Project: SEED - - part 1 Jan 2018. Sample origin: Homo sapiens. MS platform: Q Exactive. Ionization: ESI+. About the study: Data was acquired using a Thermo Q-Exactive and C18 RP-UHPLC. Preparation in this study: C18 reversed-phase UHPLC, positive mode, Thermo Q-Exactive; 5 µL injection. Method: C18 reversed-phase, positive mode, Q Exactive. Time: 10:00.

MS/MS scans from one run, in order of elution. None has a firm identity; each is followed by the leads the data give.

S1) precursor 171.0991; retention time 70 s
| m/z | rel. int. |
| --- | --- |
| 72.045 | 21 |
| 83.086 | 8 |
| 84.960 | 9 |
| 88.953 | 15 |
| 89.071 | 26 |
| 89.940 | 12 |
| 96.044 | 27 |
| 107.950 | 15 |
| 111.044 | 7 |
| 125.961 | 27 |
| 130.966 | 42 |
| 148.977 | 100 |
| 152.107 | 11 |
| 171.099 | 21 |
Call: Ion formula C7H16NaO3+; adduct and structure open. This ion alone may not settle the call. Some main peaks are unassigned, so the spectrum may be mixed.

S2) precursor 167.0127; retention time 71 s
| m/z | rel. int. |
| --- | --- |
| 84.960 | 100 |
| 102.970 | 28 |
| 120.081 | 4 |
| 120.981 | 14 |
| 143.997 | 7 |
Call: Reads as inorganic or metal-containing ion. (p = 0.80)

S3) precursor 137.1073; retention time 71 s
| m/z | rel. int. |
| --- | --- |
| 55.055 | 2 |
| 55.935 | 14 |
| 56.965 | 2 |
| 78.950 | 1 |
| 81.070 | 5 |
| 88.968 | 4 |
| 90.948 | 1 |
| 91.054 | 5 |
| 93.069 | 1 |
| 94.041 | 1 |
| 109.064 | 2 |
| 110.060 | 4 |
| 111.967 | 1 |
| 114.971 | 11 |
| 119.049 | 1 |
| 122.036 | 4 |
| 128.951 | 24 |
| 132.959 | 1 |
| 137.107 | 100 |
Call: Best ion formula, uncertain: C8H13N2+. The call may need more than this one scan.

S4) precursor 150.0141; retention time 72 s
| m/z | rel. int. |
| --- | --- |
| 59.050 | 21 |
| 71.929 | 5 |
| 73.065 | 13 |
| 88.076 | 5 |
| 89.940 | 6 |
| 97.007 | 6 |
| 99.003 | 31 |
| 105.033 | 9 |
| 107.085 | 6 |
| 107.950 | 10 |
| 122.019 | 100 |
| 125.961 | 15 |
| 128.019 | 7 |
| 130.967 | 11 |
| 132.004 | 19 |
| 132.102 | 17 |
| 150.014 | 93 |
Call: Neutral losses: H2O to 132.004, CO to 122.019.

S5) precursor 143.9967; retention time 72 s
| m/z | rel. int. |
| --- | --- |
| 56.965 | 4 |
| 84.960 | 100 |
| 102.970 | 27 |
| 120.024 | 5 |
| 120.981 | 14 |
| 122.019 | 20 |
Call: Reads as inorganic or metal-containing ion. (p = 0.80)

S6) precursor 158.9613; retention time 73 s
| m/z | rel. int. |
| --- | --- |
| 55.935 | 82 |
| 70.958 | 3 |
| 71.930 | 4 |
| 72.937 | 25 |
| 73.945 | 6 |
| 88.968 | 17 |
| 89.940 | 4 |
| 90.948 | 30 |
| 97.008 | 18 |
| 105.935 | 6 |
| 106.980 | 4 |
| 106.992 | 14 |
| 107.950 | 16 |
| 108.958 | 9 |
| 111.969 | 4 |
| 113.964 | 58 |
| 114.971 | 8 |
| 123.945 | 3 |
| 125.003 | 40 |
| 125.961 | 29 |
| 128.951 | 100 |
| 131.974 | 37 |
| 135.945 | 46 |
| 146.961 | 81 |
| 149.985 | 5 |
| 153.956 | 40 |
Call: Reads as inorganic or metal-containing ion. (p = 0.80)

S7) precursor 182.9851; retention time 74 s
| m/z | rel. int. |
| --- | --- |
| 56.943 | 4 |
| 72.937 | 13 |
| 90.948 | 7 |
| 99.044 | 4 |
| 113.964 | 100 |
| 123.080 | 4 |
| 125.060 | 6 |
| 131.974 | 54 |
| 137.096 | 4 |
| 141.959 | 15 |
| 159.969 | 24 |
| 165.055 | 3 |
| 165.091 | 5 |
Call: Probably not a sample metabolite as such: iron adduct ion, FeC5H7N2O2+. (p = 0.93)

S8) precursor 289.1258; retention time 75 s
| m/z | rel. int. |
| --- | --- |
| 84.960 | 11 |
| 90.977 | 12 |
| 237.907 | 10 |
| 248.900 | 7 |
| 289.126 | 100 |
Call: Reads as inorganic or metal-containing ion. (p = 0.80)

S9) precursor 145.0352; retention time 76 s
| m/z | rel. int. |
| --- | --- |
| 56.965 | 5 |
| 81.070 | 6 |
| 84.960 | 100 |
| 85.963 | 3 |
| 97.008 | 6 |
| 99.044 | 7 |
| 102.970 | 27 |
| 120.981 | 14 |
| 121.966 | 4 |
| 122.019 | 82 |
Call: Low-mass fragments fit 99.044 C5H7O2+.

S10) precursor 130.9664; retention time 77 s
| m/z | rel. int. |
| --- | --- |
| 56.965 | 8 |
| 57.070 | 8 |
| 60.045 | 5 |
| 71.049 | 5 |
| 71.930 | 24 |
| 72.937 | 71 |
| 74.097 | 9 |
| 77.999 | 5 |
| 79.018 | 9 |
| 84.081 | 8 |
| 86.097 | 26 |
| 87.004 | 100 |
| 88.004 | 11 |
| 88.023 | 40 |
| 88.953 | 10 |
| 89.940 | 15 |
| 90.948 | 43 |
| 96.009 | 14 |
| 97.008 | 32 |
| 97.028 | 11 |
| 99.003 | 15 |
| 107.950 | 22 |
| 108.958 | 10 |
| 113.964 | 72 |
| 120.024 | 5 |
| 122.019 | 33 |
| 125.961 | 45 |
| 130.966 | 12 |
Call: Probably not a sample metabolite as such: iron adduct ion, FeC2H5NO2+. (p = 0.97)

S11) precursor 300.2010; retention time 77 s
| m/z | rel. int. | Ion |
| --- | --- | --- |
| 89.060 | 100 | C4H9O2+ |
| 133.086 | 55 | C6H13O3+ |
| 177.112 | 15 |  |
| 195.123 | 3 |  |
| 239.149 | 3 |  |
| 283.174 | 30 | C12H27O7+ (NH3 lost) |
Call: [M+NH4]+ of C12H26O7; best candidate, uncertain: Hexaethylene glycol, OCCOCCOCCOCCOCCOCCO. Likely class: Organooxygen compounds. (p = 0.53).
Chance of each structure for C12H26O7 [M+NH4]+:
Hexaethylene glycol, OCCOCCOCCOCCOCCOCCO 0.53
other 0.47

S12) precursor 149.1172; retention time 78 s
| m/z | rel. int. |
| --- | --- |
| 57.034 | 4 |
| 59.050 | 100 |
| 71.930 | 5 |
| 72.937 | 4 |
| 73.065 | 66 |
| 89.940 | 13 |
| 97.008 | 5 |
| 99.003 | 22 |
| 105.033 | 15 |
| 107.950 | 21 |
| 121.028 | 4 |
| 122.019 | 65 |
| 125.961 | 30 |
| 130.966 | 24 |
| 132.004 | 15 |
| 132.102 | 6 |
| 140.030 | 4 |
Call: C7H17O3+; most likely C7H16O3 as [M+H]+. No structure assigned.

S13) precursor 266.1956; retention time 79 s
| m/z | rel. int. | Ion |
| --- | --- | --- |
| 73.028 | 3 |  |
| 99.044 | 24 | C5H7O2+ |
| 101.059 | 17 | C5H9O2+ |
| 103.039 | 3 |  |
| 107.049 | 5 | C7H7O+ |
| 117.055 | 4 | C5H9O3+ |
| 120.081 | 100 | C8H10N+ |
| 121.084 | 23 |  |
| 203.128 | 4 |  |
Call: Best ion formula, uncertain: C12H28NO5+. This scan alone may not settle the call. (p = 0.75)

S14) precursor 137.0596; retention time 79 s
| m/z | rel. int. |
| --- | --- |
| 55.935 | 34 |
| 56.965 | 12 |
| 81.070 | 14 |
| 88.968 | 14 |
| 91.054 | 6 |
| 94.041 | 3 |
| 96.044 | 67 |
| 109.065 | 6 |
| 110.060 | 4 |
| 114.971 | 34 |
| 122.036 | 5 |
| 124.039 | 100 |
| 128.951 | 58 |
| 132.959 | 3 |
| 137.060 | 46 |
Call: Best ion formula, uncertain: C8H9O2+. Some main peaks are unassigned, so the spectrum may be mixed.

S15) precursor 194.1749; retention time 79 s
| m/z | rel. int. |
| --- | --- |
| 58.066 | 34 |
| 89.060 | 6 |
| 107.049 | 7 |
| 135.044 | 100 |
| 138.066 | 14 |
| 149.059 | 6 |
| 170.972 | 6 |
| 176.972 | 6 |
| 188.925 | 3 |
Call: Best ion formula, uncertain: C9H24NO3+. The call may need more than this one scan.

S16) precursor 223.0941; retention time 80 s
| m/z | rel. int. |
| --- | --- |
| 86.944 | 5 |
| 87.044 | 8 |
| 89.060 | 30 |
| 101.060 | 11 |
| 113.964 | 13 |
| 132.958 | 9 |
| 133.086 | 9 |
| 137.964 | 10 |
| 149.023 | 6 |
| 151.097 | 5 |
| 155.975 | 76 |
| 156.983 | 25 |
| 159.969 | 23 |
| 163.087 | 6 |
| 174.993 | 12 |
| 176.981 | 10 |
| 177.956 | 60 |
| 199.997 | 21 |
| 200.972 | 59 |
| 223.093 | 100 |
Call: Best ion formula, uncertain: C10H16NaO4+. This ion alone may not settle the call. Some main peaks are unassigned, so the spectrum may be mixed.

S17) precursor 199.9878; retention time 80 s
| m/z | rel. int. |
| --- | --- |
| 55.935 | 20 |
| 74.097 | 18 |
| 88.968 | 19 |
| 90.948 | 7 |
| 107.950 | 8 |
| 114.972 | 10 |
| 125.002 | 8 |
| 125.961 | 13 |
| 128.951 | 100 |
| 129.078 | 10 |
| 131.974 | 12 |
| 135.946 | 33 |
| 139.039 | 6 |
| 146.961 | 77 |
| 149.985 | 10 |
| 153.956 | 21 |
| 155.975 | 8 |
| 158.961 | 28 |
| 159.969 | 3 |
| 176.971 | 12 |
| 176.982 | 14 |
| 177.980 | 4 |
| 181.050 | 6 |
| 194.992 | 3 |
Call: Reads as inorganic or metal-containing ion. (p = 0.80)

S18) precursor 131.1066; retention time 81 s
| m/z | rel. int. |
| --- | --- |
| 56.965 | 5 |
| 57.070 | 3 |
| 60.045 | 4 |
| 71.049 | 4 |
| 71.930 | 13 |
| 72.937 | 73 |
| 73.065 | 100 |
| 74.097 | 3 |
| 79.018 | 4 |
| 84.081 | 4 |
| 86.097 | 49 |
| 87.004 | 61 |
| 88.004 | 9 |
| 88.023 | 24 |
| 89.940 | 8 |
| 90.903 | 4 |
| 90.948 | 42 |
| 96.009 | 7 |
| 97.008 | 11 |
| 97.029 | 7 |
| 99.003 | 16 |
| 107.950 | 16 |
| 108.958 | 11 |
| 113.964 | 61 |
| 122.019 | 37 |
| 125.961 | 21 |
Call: Low-mass fragments fit 86.097 C5H12N+, 73.065 C4H9O+.

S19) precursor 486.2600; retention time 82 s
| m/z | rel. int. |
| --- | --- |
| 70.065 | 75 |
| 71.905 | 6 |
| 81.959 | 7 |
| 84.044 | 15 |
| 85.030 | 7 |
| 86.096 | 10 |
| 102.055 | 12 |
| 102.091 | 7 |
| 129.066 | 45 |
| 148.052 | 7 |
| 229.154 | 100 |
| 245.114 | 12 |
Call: Low-mass fragments fit 129.066 C5H9N2O2+, 102.091 C5H12NO+, 102.055 C4H8NO2+, 86.096 C5H12N+, 84.044 C4H6NO+, 70.065 C4H8N+.
